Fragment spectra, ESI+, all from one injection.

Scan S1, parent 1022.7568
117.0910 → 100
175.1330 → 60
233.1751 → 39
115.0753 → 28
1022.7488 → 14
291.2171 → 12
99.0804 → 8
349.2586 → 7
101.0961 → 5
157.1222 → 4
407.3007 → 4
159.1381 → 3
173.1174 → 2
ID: Tentatively CC(O)COC(C)COC(C)COC(C)COC(C)COC(C)COC(C)COC(C)COC(C)COC(C)COC(C)COC(C)COC(C)COC(C)COC(C)COC(C)COC(C)CO (C51H104O18, [M+NH4]+). Confidence 0.59. Retention 10.7 min.
Annotated peaks: 1022.7488 C51H108NO18+ precursor; 349.2586 C18H37O6+; 291.2171 C15H31O5+; 233.1751 C12H25O4+; 175.1330 C9H19O3+; 117.0910 C6H13O2+; 115.0753 C6H11O2+; 101.0961 C6H13O+; 99.0804 C6H11O+
Possible structures for C51H104O18 [M+NH4]+ (probability): 0.59 CC(O)COC(C)COC(C)COC(C)COC(C)COC(C)COC(C)COC(C)COC(C)COC(C)COC(C)COC(C)COC(C)COC(C)COC(C)COC(C)COC(C)CO; 0.41 something else

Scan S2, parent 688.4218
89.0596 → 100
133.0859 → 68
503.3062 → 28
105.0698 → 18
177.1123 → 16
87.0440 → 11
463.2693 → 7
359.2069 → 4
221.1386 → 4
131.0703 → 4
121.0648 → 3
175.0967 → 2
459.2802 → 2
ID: Fragments with one fitting formula: 105.0698 C8H9+, 89.0596 C4H9O2+, 87.0440 C4H7O2+. No formula scored well. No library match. Retention 10.8 min.

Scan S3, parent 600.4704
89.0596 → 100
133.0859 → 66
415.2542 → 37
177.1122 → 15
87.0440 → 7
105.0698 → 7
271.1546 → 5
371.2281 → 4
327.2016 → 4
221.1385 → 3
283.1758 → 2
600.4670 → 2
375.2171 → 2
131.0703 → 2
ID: Likely Polidocanol, CCCCCCCCCCCCOCCOCCOCCOCCOCCOCCOCCOCCOCCO or a close isomer (C30H62O10, [M+NH4]+). Class: Organooxygen compounds. Confidence 0.86. Retention 10.8 min.
Annotated peaks: 600.4670 C30H66NO10+ precursor; 415.2542 C18H39O10+; 271.1546 C14H23O5+; 177.1122 C8H17O4+; 105.0698 C8H9+; 89.0596 C4H9O2+; 87.0440 C4H7O2+
Possible structures for C30H62O10 [M+NH4]+ (probability): 0.86 Polidocanol, CCCCCCCCCCCCOCCOCCOCCOCCOCCOCCOCCOCCOCCO; 0.14 something else

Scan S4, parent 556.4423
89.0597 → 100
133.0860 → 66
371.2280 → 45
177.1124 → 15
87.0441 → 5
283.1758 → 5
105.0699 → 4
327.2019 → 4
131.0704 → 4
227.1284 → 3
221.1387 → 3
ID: Likely Octaethylene glycol monododecyl ether, CCCCCCCCCCCCOCCOCCOCCOCCOCCOCCOCCOCCO or a close isomer (C28H58O9, [M+NH4]+). Class: Organooxygen compounds. Confidence 0.74. Retention 10.8 min.
Annotated peaks: 371.2280 C16H35O9+; 327.2019 C14H31O8+; 283.1758 C12H27O7+; 177.1124 C8H17O4+; 105.0699 C8H9+; 89.0597 C4H9O2+; 87.0441 C4H7O2+
Possible structures for C28H58O9 [M+NH4]+ (probability): 0.74 Octaethylene glycol monododecyl ether, CCCCCCCCCCCCOCCOCCOCCOCCOCCOCCOCCOCCO; 0.26 something else

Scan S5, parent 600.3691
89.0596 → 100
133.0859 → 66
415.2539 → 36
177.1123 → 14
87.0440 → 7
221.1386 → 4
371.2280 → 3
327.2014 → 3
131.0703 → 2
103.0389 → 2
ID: Fragments with one fitting formula: 89.0596 C4H9O2+, 87.0440 C4H7O2+. No formula scored well. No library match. Retention 10.8 min.

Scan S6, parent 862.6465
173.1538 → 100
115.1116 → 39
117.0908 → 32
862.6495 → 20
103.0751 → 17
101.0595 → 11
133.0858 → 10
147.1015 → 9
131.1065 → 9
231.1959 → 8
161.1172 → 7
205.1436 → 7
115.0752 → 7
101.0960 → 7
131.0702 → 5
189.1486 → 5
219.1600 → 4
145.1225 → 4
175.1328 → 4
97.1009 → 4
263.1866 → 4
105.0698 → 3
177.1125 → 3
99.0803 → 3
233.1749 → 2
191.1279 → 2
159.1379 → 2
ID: Fragments with one fitting formula: 173.1538 C10H21O2+, 161.1172 C8H17O3+, 147.1015 C7H15O3+, 131.1065 C7H15O2+, 131.0702 C6H11O3+, 117.0908 C6H13O2+, 115.1116 C7H15O+, 101.0960 C6H13O+. No formula scored well. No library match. Retention 10.8 min.

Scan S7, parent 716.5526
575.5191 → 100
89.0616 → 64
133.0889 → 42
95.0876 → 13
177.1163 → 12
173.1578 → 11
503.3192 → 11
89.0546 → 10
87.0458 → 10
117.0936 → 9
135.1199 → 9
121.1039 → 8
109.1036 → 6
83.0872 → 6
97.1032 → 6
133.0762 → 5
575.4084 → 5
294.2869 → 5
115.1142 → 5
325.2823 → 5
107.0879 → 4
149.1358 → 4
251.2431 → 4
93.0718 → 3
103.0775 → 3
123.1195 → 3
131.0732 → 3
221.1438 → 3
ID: Best ion formula, uncertain: C36H78NO12+. Retention 10.8 min.

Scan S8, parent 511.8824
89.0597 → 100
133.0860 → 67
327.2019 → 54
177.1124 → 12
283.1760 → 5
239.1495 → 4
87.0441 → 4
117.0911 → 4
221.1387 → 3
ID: Fragments with one fitting formula: 89.0597 C4H9O2+. No formula scored well. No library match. Retention 10.8 min.

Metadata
Organism: Escherichia coli
Acquired on: Orbitrap ID-X
This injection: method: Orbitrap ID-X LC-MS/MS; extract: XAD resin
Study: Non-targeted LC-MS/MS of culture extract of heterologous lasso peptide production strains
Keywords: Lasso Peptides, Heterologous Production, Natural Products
